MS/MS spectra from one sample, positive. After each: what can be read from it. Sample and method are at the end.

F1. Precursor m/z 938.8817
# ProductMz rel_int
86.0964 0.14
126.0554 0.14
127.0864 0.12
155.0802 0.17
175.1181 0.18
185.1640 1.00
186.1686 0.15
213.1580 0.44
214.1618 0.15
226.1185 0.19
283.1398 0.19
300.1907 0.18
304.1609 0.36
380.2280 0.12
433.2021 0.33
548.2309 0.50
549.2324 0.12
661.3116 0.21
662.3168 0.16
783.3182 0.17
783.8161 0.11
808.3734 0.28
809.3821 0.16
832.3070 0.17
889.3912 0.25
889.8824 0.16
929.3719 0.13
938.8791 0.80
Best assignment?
Fragments with one fitting formula: 86.0964 C5H12N+. Retention time: 3.4 min.

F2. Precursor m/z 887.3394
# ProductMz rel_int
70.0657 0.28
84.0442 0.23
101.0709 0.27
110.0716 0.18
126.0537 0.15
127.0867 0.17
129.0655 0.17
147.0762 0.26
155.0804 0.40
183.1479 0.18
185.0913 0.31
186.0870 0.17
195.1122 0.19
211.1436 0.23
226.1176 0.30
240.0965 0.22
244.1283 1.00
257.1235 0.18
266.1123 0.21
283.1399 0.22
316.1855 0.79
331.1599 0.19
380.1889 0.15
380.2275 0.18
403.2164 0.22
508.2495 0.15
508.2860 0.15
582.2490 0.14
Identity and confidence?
Fragments with one fitting formula: 101.0709 C4H9N2O+, 70.0657 C4H8N+. Retention time: 3.5 min.

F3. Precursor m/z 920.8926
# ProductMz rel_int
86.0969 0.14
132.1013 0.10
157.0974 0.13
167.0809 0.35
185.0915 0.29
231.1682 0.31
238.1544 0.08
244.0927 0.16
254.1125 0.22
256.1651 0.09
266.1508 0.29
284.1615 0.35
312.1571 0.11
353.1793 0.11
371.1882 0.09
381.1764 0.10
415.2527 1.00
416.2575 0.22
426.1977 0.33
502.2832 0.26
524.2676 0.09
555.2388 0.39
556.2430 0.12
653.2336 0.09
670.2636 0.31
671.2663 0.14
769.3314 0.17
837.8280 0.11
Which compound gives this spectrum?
Fragments with one fitting formula: 86.0969 C5H12N+. Retention time: 3.7 min.

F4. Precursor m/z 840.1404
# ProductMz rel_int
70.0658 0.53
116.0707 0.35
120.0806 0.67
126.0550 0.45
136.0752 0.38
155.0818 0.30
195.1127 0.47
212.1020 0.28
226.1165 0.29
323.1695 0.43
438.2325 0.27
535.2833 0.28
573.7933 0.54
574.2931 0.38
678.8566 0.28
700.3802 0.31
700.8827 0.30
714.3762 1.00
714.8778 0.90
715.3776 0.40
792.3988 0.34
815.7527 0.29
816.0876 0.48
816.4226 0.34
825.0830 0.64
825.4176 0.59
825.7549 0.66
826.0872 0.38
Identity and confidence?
Fragments with one fitting formula: 116.0707 C5H10NO2+, 70.0658 C4H8N+. Retention time: 4.5 min.

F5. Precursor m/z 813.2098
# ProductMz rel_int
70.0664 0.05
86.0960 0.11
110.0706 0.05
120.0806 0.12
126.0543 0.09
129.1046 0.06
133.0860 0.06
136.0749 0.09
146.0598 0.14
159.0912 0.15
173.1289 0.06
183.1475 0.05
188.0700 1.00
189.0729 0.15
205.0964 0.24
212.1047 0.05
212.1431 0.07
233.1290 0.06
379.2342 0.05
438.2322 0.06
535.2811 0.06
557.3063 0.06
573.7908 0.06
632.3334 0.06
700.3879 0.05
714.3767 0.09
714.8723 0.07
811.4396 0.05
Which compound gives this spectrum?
Fragments with one fitting formula: 86.0960 C5H12N+, 70.0664 C4H8N+. Retention time: 4.5 min.

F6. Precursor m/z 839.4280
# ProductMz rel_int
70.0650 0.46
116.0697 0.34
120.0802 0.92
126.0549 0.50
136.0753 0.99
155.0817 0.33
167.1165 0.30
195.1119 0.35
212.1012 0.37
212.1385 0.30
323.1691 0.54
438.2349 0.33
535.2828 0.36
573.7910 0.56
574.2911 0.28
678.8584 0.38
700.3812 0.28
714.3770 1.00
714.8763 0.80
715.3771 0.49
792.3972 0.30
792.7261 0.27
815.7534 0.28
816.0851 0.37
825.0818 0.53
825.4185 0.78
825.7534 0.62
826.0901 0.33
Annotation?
Fragments with one fitting formula: 116.0697 C5H10NO2+, 70.0650 C4H8N+. Retention time: 4.5 min.

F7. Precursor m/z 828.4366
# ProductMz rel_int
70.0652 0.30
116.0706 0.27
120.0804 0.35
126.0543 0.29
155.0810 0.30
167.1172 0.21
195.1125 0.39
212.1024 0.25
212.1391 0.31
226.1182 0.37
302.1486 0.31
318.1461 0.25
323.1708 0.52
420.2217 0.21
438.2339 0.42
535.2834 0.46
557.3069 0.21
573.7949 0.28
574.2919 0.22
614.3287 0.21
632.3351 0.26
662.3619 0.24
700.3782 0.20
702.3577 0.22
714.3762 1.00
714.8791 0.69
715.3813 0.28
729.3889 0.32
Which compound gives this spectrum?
Fragments with one fitting formula: 116.0706 C5H10NO2+, 70.0652 C4H8N+. Retention time: 4.6 min.

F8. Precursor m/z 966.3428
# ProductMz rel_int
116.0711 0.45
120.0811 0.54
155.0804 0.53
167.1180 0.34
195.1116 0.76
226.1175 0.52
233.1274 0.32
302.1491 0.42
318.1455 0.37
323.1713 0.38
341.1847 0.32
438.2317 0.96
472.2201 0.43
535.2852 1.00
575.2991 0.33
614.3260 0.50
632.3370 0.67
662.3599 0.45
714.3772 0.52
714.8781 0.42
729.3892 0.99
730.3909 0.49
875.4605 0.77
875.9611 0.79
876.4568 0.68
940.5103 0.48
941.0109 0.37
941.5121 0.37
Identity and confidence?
Fragments with one fitting formula: 116.0711 C5H10NO2+. Retention time: 4.6 min.

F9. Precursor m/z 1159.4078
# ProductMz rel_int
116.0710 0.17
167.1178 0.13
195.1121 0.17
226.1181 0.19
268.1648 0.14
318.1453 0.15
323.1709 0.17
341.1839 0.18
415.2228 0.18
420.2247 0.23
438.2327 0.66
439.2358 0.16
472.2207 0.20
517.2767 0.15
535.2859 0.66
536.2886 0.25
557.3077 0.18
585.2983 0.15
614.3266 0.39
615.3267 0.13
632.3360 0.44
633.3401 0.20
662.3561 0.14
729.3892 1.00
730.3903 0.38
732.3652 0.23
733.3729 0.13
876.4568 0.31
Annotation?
Fragments with one fitting formula: 116.0710 C5H10NO2+. Retention time: 4.6 min.

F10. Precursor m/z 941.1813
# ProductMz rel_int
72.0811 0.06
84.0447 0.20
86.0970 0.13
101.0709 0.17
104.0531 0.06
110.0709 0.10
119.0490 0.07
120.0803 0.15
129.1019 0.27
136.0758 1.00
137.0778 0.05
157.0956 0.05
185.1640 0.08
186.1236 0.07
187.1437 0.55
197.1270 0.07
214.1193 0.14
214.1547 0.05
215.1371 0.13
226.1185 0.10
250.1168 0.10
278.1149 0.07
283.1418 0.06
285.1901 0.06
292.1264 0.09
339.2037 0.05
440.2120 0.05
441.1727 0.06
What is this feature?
Fragments with one fitting formula: 101.0709 C4H9N2O+, 86.0970 C5H12N+, 72.0811 C4H10N+. Retention time: 4.8 min.

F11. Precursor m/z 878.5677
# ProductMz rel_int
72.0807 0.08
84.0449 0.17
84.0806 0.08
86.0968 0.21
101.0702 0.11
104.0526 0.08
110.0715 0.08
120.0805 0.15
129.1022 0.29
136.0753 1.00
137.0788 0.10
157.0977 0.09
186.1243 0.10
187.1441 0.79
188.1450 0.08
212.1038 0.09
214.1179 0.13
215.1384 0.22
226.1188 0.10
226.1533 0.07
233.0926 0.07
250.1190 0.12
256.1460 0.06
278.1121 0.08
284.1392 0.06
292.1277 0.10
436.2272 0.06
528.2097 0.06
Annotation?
Fragments with one fitting formula: 101.0702 C4H9N2O+, 86.0968 C5H12N+, 84.0806 C5H10N+, 72.0807 C4H10N+. Retention time: 4.8 min.

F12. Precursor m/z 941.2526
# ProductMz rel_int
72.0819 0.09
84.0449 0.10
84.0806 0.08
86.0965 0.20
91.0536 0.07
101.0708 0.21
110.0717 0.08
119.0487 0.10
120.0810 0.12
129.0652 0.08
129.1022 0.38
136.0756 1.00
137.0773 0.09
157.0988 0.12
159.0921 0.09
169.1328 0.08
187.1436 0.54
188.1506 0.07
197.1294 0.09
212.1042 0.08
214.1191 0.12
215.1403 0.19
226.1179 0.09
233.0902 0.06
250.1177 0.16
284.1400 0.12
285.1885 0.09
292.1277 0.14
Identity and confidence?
Fragments with one fitting formula: 101.0708 C4H9N2O+, 86.0965 C5H12N+, 84.0806 C5H10N+, 72.0819 C4H10N+. Retention time: 4.9 min.

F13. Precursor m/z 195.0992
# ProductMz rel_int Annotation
70.0651 0.05
77.0392 0.11 C6H5+
79.0562 0.08 C6H7+
84.9626 0.05
95.0490 0.33 C6H7O+
105.0462 0.10
107.0492 1.00 C7H7O+ loss of C4H8O2
110.0715 0.05
121.0286 0.40 C7H5O2+ loss of C4H10O
135.0441 0.52 C8H7O2+ loss of C3H8O
136.0494 0.08
138.0662 0.55
What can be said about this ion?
Best ion formula, uncertain: C11H15O3+. Retention time: 5.9 min.

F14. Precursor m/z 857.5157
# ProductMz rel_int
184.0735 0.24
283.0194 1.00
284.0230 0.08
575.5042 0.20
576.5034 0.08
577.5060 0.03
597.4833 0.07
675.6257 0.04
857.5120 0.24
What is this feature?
A weak lead: PI 34:2, C43H79O13P, [M+Na]+. This ion alone may not settle the call. Retention time: 8.8 min.

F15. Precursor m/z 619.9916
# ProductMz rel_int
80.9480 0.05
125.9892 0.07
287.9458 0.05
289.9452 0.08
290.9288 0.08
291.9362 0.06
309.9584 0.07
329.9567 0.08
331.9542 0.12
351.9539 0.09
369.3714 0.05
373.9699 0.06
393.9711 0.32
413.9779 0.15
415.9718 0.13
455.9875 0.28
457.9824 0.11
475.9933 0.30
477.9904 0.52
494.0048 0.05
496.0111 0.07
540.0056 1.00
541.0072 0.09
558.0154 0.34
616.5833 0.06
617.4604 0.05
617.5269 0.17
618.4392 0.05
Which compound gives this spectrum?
Reads as inorganic or metal-containing ion. Retention time: 10.1 min.

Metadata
Species: Homo sapiens
Mass spectrometer: maXis
Study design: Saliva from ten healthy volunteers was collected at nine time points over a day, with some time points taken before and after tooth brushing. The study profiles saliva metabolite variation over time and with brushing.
Material: saliva
Extract: methanol
Time: time point 6
Study: SEED - Saliva Metabolomics
Accession: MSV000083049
